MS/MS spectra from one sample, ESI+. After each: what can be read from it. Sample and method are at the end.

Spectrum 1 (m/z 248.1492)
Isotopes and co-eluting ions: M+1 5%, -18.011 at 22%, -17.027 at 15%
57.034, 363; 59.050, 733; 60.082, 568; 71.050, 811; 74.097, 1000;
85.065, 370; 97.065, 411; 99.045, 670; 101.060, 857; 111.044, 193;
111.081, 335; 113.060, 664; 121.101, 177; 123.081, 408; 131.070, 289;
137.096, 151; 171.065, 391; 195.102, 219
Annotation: Tentative composition C11H22NO5+. RT 6.4 min. Energy setting: 30.
Peak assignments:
- m/z 195.102 C11H15O3+
- m/z 171.065 C8H11O4+
- m/z 137.096 C9H13O+
- m/z 131.070 C6H11O3+
- m/z 123.081 C8H11O+
- m/z 121.101 C9H13+
- m/z 113.060 C6H9O2+
- m/z 111.081 C7H11O+
- m/z 111.044 C6H7O2+
- m/z 101.060 C5H9O2+
- m/z 99.045 C5H7O2+
- m/z 97.065 C6H9O+
- m/z 85.065 C5H9O+
- m/z 71.050 C4H7O+
- m/z 59.050 C3H7O+
- m/z 57.034 C3H5O+

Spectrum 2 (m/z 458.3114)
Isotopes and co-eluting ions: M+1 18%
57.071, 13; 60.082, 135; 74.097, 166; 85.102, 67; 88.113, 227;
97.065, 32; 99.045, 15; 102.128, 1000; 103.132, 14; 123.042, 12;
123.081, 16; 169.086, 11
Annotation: Tentative formulas, best first: C24H44NO7+, score 0.87. If C24H44NO7+: peaks explained: 102.128 C6H16N+, 88.113 C5H14N+, 85.102 C6H13+, 74.097 C4H12N+, 60.082 C3H10N+. RT 6.6 min. Energy setting: 30.

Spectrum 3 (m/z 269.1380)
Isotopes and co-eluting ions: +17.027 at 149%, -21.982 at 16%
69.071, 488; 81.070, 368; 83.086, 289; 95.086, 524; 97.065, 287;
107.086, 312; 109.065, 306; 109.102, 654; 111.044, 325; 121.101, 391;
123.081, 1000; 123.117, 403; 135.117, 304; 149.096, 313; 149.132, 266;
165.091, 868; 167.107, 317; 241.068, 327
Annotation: Tentative composition C14H21O5+. This spectrum alone may not be enough to confirm it. RT 6.3 min. Energy setting: 30.
Peak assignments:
- m/z 167.107 C10H15O2+
- m/z 165.091 C10H13O2+
- m/z 149.132 C11H17+
- m/z 149.096 C10H13O+
- m/z 135.117 C10H15+
- m/z 123.117 C9H15+
- m/z 123.081 C8H11O+
- m/z 121.101 C9H13+
- m/z 111.044 C6H7O2+
- m/z 109.102 C8H13+
- m/z 109.065 C7H9O+
- m/z 107.086 C8H11+
- m/z 97.065 C6H9O+
- m/z 95.086 C7H11+
- m/z 83.086 C6H11+
- m/z 81.070 C6H9+
- m/z 69.071 C5H9+

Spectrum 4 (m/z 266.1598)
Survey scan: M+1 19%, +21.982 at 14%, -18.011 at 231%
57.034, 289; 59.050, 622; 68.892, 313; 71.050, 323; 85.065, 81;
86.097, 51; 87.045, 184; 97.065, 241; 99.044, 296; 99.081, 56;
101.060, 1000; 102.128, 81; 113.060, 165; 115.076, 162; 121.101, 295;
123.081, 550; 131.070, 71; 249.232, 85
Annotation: C11H24NO6+; most likely C11H20O6 as [M+NH4]+. No structure assigned. RT 6.5 min. Energy setting: 30.
Peak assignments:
- m/z 131.070 C6H11O3+
- m/z 123.081 C8H11O+
- m/z 121.101 C9H13+
- m/z 115.076 C6H11O2+
- m/z 113.060 C6H9O2+
- m/z 101.060 C5H9O2+
- m/z 99.081 C6H11O+
- m/z 99.044 C5H7O2+
- m/z 97.065 C6H9O+
- m/z 87.045 C4H7O2+
- m/z 85.065 C5H9O+
- m/z 71.050 C4H7O+
- m/z 59.050 C3H7O+
- m/z 57.034 C3H5O+

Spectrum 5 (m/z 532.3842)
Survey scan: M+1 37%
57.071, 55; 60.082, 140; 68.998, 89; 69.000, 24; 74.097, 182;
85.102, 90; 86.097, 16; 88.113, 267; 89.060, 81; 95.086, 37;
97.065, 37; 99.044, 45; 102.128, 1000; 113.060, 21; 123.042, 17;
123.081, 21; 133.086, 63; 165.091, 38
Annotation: Tentative formulas, best first: C28H54NO8+, score 0.81. If C28H54NO8+: assigned ions: 99.044 C5H7O2+, 85.102 C6H13+, 68.998 C3HO2+, 57.071 C4H9+. RT 6.1 min. Energy setting: 30.

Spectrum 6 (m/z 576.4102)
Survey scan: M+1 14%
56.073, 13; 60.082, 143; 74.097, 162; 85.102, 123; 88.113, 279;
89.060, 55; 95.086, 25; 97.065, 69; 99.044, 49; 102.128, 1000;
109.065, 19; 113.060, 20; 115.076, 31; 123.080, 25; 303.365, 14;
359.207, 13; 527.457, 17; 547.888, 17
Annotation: Tentative composition C30H58NO9+. This spectrum alone may not be enough to confirm it. RT 6.1 min. Energy setting: 30.
Peak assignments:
- m/z 99.044 C5H7O2+
- m/z 97.065 C6H9O+
- m/z 89.060 C4H9O2+
- m/z 85.102 C6H13+

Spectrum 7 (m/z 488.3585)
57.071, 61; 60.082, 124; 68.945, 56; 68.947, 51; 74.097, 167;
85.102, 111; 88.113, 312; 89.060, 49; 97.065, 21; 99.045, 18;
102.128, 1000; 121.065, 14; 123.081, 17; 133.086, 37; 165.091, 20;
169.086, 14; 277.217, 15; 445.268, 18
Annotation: Tentative composition C26H50NO7+. This spectrum alone may not be enough to confirm it. The spectrum may be mixed. RT 6.1 min. Energy setting: 30.
Peak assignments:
- m/z 85.102 C6H13+
- m/z 57.071 C4H9+

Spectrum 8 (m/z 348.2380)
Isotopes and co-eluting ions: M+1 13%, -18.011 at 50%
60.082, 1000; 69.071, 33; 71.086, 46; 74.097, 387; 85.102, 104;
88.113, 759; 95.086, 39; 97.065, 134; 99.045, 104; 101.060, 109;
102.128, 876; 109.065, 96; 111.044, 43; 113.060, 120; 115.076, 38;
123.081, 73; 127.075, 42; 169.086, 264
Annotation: Tentative composition C17H34NO6+. RT 6.4 min. Energy setting: 30.
Peak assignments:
- m/z 169.086 C9H13O3+
- m/z 127.075 C7H11O2+
- m/z 123.081 C8H11O+
- m/z 113.060 C6H9O2+
- m/z 111.044 C6H7O2+
- m/z 109.065 C7H9O+
- m/z 101.060 C5H9O2+
- m/z 99.045 C5H7O2+
- m/z 97.065 C6H9O+
- m/z 85.102 C6H13+
- m/z 71.086 C5H11+

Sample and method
Sample origin: Homo sapiens
MS platform: Thermo Q Exactive Orbitrap
Strain: MiaPaCa-2
Extract: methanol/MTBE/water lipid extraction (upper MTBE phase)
Material: pancreatic cancer cells
Sample: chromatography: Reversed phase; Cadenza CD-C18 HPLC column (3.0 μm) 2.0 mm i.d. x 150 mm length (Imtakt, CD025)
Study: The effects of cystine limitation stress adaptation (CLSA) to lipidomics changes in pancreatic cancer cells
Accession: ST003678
